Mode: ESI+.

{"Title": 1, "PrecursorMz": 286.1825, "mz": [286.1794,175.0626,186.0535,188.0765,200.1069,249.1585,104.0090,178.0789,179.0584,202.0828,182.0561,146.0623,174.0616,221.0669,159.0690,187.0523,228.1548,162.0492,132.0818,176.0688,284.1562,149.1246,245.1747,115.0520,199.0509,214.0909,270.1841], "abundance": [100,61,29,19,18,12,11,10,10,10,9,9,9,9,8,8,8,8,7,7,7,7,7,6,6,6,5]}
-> Best ion formula, uncertain: C18H24NO2+. Retention 6.2 min.

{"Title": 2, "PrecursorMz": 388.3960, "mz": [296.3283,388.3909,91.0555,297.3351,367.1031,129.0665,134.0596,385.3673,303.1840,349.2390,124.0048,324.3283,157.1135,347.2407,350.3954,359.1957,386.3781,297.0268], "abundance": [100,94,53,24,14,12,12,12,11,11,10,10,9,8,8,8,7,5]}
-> [M]+ of C27H50N; probably N-Benzyldimethylstearyl ammonium, CCCCCCCCCCCCCCCCCC[N+](C)(C)Cc1ccccc1 or a near isomer. Class: Benzene and substituted derivatives. Confidence 0.71. Retention 5.9 min.
Peak formulas, by exact mass: m/z 388.3909 precursor; m/z 296.3283 C20H42N+ (loss of C7H8); m/z 91.0555 C7H7+
Possible structures for C27H50N [M]+ (probability): N-Benzyldimethylstearyl ammonium, CCCCCCCCCCCCCCCCCC[N+](C)(C)Cc1ccccc1 (0.71); benzyl-methyl-octyl-undecylazanium, CCCCCCCCCCC[N+](C)(CCCCCCCC)Cc1ccccc1 (0.06); none of these (0.23)

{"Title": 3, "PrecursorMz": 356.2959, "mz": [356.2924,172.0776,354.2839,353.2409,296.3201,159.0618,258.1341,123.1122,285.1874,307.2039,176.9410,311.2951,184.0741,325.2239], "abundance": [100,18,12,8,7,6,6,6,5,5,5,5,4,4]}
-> Best ion formula, uncertain: C24H38NO+. A better scan would help confirm this. Retention 6.2 min.

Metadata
Sample origin: Pseudomonas aeruginosa
Acquired on: microTOF LC
Extract: ethyl acetate/methanol
Genotype: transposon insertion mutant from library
Strain: PA14
Data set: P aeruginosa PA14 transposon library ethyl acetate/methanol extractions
